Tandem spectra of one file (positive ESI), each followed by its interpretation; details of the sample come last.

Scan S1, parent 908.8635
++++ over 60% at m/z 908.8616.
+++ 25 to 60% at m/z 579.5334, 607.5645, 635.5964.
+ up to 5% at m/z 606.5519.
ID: Tentative composition C57H112NO6+. What was isolated is the M+2 isotope of that ion. Elutes at 11.1 min.

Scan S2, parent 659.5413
++++ over 60% at m/z 659.5378 [C45H71O3+ (precursor)].
+++ 25 to 60% at m/z 369.3510 [C27H45+].
++ 5 to 25% at m/z 368.3433.
+ up to 5% at m/z 135.1158 [C10H15+], 137.1332 [C10H17+], 147.1167 [C11H15+], 161.1309, 175.1505, 201.1646 [C15H21+], 205.1949 [C15H25+], 261.2582 [C19H33+], 273.2612, 291.1950 [C18H27O3+], 325.2163 [C22H29O2+], 367.3347 [C27H43+], 385.3485 [C27H45O+], 386.3454, 641.5311 [C45H69O2+].
ID: Tentative composition C45H71O3+. Elutes at 10.1 min.
Candidates for C45H70O3 [M+H]+, with the chance of each: C=CCCCCCCCCCOc1ccc(C(=O)OC2CCC3(C)C(=CCC4C3CCC3(C)C(C(C)CCCC(C)C)CCC43)C2)cc1 0.40; C=C(C)C1CCC2(C(=O)OCC=C(C)CCC=C(C)CCC=C(C)C)CCC3(C)C(CCC4C5(C)CCC(=O)C(C)(C)C5CCC43C)C12 0.03; none of these 0.57

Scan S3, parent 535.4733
++++ over 60% at m/z 535.4689 [C34H63O4+ (precursor)].
++ 5 to 25% at m/z 135.1167 [C10H15+], 149.1329 [C11H17+], 163.1471 [C12H19+], 219.2089 [C16H27+], 237.2198 [C16H29O+], 255.2308 [C16H31O2+].
+ up to 5% at m/z 95.0870, 97.1001 [C7H13+], 121.1015 [C9H13+], 125.0942, 139.1104 [C9H15O+], 153.1269 [C10H17O+], 191.1798 [C14H23+], 209.1901 [C14H25O+], 213.1850 [C13H25O2+], 227.1997 [C14H27O2+], 517.5123.
ID: Tentative composition C34H63O4+. Elutes at 10.1 min.

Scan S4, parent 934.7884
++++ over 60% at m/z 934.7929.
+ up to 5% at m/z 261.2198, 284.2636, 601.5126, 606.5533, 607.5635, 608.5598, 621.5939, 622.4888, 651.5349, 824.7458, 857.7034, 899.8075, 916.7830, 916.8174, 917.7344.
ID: Tentative composition C60H104NO6+. Elutes at 9.7 min.

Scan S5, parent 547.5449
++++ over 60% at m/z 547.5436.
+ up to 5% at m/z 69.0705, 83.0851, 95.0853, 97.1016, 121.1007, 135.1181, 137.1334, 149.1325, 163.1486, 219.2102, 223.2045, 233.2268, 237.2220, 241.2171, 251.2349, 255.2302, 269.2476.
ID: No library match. Candidate ion formulas, none certain: C37H71O2+ 0.84. Assuming C37H71O2+: peaks explained: 269.2476 C17H33O2+, 255.2302 C16H31O2+, 251.2349 C17H31O+, 241.2171 C15H29O2+, 237.2220 C16H29O+, 233.2268 C17H29+, 223.2045 C15H27O+, 219.2102 C16H27+, 163.1486 C12H19+, 149.1325 C11H17+, 137.1334 C10H17+, 135.1181 C10H15+, 121.1007 C9H13+, 97.1016 C7H13+, 95.0853 C7H11+, 83.0851 C6H11+, 69.0705 C5H9+. Elutes at 9.9 min.

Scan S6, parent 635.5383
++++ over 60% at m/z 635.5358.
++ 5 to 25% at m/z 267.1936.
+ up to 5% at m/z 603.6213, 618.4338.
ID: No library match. Candidate ion formulas, none certain: C43H71O3+ 0.18; C36H76O6P+ 0.09. Elutes at 9.6 min.

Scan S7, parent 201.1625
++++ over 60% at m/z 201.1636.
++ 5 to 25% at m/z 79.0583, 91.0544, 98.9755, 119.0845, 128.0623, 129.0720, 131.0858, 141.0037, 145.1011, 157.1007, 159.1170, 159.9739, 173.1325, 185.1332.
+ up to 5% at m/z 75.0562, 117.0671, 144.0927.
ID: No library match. No formula scored well. By mass alone: 173.1325 C13H17+, 159.1170 C12H15+, 145.1011 C11H13+, 131.0858 C10H11+, 91.0544 C7H7+, 75.0562 C2H7N2O+. Commonly read as 91.0544 (benzyl or tropylium), though other structures fit. Elutes at 10.5 min.

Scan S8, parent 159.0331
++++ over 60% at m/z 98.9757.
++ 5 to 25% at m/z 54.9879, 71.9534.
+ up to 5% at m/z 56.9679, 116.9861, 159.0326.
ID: Reads as inorganic or metal-containing ion. Elutes at 11.5 min.

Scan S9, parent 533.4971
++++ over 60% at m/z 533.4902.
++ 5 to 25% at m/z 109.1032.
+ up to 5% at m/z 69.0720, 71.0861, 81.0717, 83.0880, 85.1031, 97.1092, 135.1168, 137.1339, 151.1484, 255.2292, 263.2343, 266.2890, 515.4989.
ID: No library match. No formula scored well. By mass alone: 151.1484 C11H19+, 135.1168 C10H15+, 71.0861 C5H11+. Elutes at 10.3 min.

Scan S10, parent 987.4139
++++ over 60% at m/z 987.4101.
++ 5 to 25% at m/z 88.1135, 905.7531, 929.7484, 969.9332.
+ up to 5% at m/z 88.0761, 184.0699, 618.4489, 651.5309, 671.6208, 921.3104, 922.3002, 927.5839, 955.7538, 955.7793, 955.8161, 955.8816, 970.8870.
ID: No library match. No formula scored well. By mass alone: 88.0761 C4H10NO+. Elutes at 10.5 min.

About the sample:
Sample origin: Ovis aries
Run details: treatment: gestational BPA; material: plasma; dose: low
Dataset: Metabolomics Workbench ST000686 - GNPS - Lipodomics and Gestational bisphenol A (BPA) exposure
